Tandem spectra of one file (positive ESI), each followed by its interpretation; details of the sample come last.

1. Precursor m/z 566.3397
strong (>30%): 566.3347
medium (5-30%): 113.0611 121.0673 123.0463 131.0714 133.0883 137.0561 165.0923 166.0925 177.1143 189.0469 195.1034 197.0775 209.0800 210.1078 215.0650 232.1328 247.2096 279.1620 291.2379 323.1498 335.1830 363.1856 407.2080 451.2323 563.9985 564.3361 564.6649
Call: By mass alone: 165.0923 C10H13O2+, 113.0611 C6H9O2+. Retention time: 6.7 min.

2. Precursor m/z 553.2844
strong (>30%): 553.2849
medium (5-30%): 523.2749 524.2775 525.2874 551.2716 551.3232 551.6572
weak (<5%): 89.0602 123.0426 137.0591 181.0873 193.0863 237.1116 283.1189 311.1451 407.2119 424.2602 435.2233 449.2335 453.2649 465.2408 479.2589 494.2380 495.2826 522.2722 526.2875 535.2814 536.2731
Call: Neutral losses: CO to 525.2874, CH2O to 523.2749. By mass alone: 89.0602 C4H9O2+. Retention time: 6.7 min.

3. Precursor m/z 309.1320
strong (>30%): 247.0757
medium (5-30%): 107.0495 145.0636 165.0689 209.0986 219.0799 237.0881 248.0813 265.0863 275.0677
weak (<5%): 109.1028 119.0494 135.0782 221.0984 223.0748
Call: Likely metal adduct ion. Retention time: 3.5 min.

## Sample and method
Source: Ceratotherium simum simum
MS platform: maXis
Preparation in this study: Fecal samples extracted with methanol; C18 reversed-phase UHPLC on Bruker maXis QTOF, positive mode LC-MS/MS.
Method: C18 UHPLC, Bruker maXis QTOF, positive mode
Material: feces
Extract: methanol
Dataset: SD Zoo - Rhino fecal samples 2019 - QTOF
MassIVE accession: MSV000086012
